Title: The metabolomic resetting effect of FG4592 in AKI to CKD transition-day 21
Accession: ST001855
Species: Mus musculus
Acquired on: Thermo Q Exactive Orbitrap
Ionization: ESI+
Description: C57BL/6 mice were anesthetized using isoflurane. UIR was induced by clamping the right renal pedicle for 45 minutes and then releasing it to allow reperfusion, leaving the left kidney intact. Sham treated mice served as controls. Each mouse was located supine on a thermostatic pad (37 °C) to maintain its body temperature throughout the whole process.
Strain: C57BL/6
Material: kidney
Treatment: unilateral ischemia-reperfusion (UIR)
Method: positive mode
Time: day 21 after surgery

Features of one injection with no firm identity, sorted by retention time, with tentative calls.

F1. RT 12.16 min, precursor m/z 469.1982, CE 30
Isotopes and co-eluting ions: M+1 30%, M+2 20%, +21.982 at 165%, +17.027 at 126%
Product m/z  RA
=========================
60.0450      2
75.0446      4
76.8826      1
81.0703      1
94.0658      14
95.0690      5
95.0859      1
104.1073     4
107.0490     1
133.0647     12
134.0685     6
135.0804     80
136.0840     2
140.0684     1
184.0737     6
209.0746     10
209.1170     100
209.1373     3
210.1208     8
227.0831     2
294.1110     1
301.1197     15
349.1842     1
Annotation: Low-mass fragments fit 135.0804 C9H11O+, 133.0647 C9H9O+, 94.0658 C6H8N+.

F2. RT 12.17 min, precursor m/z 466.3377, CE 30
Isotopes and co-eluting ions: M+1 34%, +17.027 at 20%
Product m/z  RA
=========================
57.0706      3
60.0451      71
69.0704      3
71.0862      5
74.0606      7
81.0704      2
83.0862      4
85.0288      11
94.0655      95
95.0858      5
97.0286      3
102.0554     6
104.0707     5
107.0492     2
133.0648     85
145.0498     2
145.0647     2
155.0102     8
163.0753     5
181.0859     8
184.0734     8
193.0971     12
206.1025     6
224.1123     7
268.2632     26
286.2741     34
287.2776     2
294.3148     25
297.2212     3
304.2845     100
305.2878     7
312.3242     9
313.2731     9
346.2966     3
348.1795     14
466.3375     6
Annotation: Low-mass fragments fit 102.0554 C4H8NO2+, 95.0858 C7H11+, 94.0655 C6H8N+, 85.0288 C4H5O2+, 74.0606 C3H8NO+, 71.0862 C5H11+. Candidate ion formulas, none certain: C23H48NO8+ (score 0.25, explains 62%).

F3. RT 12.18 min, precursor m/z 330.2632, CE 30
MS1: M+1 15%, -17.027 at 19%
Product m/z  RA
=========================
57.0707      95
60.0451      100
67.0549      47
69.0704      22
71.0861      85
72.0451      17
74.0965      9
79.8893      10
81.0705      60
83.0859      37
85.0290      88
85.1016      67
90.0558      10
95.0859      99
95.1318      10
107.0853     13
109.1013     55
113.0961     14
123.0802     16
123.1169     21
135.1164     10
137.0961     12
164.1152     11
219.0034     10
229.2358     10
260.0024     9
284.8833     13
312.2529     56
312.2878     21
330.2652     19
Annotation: Ion C18H36NO4+, likely [M+H]+ of C18H35NO4; structure open. Estimated probability 0.88.
Fragment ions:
  330.2652: C18H36NO4+ (precursor)
  137.0961: C9H13O+
  135.1164: C10H15+
  123.1169: C9H15+
  123.0802: C8H11O+
  113.0961: C7H13O+
  109.1013: C8H13+
  107.0853: C8H11+
  95.0859: C7H11+
  90.0558: C3H8NO2+
  85.1016: C6H13+
  85.0290: C4H5O2+
  83.0859: C6H11+
  81.0705: C6H9+
  74.0965: C4H12N+
  72.0451: C3H6NO+
  71.0861: C5H11+
  69.0704: C5H9+
  67.0549: C5H7+
  60.0451: C2H6NO+
  57.0707: C4H9+

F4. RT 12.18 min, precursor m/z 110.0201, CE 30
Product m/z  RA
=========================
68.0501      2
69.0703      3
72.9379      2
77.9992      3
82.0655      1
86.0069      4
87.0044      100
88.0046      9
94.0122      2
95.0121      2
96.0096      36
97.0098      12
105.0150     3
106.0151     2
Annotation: Reads as magnesium adduct ion (MgC2H4N3O+). Estimated probability 0.92.

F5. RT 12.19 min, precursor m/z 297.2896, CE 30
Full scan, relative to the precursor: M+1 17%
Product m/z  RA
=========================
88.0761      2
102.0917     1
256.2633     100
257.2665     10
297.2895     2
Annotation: Best ion formula, uncertain: C18H37N2O+. Estimated probability 0.77.
Fragment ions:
  297.2895: C18H37N2O+ (precursor)
  256.2633: C16H34NO+ (loss of C2H3N)

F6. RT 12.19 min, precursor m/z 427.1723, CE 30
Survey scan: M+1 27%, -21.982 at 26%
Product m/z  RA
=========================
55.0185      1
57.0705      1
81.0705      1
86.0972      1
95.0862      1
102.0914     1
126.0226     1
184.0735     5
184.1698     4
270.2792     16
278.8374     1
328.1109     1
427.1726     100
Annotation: Low-mass fragments fit 102.0914 C5H12NO+, 95.0862 C7H11+, 81.0705 C6H9+.

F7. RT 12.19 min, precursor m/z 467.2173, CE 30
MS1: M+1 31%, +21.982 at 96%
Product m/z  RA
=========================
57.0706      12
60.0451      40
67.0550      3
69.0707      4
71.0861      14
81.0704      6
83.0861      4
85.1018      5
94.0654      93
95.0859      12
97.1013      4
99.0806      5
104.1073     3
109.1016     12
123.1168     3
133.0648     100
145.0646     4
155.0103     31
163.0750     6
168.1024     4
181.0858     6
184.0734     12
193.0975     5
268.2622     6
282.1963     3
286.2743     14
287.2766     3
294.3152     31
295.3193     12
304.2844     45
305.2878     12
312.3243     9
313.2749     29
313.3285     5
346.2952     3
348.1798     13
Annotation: Low-mass fragments fit 109.1016 C8H13+, 95.0859 C7H11+, 94.0654 C6H8N+, 81.0704 C6H9+, 71.0861 C5H11+.

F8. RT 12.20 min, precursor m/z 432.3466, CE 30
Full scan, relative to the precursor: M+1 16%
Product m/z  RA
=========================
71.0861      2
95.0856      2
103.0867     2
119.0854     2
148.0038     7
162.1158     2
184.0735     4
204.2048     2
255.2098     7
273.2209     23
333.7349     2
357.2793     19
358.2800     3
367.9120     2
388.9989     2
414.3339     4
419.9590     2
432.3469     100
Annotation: Best ion formula, uncertain: C27H46NO3+. Estimated probability 0.89.
Fragment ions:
  432.3469: C27H46NO3+ (precursor)
  357.2793: C24H37O2+ (loss of C3H9NO)
  273.2209: C19H29O+
  119.0854: C9H11+
  95.0856: C7H11+
  71.0861: C5H11+

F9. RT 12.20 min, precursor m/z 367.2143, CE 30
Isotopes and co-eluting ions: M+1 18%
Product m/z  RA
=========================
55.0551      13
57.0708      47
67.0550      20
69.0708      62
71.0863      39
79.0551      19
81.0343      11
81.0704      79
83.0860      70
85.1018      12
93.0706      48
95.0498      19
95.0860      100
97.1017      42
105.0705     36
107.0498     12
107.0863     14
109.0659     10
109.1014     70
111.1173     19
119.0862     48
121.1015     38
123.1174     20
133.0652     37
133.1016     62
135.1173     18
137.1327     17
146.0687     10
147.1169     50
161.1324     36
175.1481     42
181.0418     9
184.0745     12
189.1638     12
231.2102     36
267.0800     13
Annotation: Candidate ion formulas, none certain: C17H35O6S+ (score 0.69, explains 77%). Top candidate: [M+H]+ of C17H34O6S. Assuming C17H35O6S+: fragments: 189.1638 C14H21+, 175.1481 C13H19+, 161.1324 C12H17+, 147.1169 C11H15+, 137.1327 C10H17+, 135.1173 C10H15+, 133.1016 C10H13+, 133.0652 C9H9O+, 123.1174 C9H15+, 121.1015 C9H13+, 119.0862 C9H11+, 111.1173 C8H15+, 109.1014 C8H13+, 109.0659 C7H9O+, 107.0863 C8H11+, 107.0498 C7H7O+, 105.0705 C8H9+, 97.1017 C7H13+, 95.0860 C7H11+, 95.0498 C6H7O+, 93.0706 C7H9+, 85.1018 C6H13+, 83.0860 C6H11+, 81.0704 C6H9+, 81.0343 C5H5O+, 79.0551 C6H7+, 71.0863 C5H11+, 69.0708 C5H9+, 67.0550 C5H7+, 57.0708 C4H9+, 55.0551 C4H7+.

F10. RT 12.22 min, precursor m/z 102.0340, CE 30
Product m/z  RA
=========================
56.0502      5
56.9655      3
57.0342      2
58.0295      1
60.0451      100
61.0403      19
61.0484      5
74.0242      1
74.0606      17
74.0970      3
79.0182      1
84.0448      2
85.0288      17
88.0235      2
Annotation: No annotation. The spectrum may be mixed.

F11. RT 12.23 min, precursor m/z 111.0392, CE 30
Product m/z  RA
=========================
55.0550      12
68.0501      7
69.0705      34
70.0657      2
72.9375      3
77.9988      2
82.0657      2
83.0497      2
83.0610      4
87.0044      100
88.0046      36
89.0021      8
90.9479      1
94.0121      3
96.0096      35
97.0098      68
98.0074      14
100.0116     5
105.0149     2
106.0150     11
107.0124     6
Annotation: No annotation. The spectrum may be mixed.

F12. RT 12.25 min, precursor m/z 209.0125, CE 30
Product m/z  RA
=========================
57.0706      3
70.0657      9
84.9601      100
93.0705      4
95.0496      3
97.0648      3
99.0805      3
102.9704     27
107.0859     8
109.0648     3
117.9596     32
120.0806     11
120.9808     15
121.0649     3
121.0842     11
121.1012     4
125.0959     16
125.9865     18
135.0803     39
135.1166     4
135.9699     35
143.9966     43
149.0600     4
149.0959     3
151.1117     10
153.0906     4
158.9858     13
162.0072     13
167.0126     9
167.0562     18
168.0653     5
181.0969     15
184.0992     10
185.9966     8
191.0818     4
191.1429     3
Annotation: Not annotated. The spectrum may be mixed.

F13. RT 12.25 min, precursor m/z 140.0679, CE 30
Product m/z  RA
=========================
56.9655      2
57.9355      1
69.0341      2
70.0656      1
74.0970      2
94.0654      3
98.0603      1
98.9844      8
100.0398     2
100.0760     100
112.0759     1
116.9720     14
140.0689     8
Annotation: Low-mass fragments fit 100.0760 C5H10NO+. Candidate ion formulas, none certain: C5H11NNaO2+ (score 0.22, explains 53%). The spectrum may be mixed.

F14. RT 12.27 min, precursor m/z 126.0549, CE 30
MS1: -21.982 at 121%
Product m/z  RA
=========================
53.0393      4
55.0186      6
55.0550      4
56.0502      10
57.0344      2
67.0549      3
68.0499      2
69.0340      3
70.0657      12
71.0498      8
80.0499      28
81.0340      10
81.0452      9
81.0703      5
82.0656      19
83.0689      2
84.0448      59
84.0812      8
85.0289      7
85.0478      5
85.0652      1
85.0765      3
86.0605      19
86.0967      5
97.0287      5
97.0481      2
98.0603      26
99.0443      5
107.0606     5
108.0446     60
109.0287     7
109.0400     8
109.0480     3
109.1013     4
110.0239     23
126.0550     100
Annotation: Ion C6H8NO2+, likely [M+H]+ of C6H7NO2; structure open. Estimated probability 0.79.
Fragment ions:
  126.0550: C6H8NO2+ (precursor)
  110.0239: C5H4NO2+ (loss of CH4)
  109.0287: C6H5O2+ (loss of NH3)
  108.0446: C6H6NO+ (loss of H2O)
  99.0443: C5H7O2+ (loss of HCN)
  98.0603: C5H8NO+ (loss of CO)
  97.0287: C5H5O2+ (loss of CH3N)
  85.0289: C4H5O2+ (loss of C2H3N)
  84.0448: C4H6NO+ (loss of C2H2O)
  82.0656: C5H8N+ (loss of CO2)
  81.0340: C5H5O+ (loss of CH3NO)
  80.0499: C5H6N+ (loss of CH2O2)
  71.0498: C4H7O+ (loss of C2HNO)
  70.0657: C4H8N+ (loss of C2O2)
  69.0340: C4H5O+ (loss of C2H3NO)
  67.0549: C5H7+ (loss of CHNO2)
  56.0502: C3H6N+ (loss of C3H2O2)
  55.0550: C4H7+ (loss of C2HNO2)
  55.0186: C3H3O+ (loss of C3H5NO)
  53.0393: C4H5+ (loss of C2H3NO2)

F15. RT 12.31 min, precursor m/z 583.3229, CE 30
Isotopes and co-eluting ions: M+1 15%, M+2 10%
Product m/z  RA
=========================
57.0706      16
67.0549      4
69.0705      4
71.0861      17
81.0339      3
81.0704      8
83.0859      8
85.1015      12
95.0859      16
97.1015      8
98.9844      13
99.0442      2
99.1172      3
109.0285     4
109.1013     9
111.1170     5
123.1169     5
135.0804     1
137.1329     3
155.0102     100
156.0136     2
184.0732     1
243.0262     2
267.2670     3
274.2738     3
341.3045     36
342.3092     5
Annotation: Probably LPI 18:0, C27H53O12P, as [M+H-H2O]+. Estimated probability 0.81.
Fragment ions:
  155.0102: C3H8O5P+
  123.1169: C9H15+
  111.1170: C8H15+
  109.1013: C8H13+
  98.9844: H4O4P+
  97.1015: C7H13+
  95.0859: C7H11+
  85.1015: C6H13+
  83.0859: C6H11+
  81.0704: C6H9+
  71.0861: C5H11+
  57.0706: C4H9+

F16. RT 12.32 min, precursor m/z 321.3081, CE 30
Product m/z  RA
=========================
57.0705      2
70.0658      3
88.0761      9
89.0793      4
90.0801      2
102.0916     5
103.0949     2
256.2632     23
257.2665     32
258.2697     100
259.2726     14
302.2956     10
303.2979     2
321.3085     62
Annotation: Low-mass fragments fit 102.0916 C5H12NO+, 88.0761 C4H10NO+.
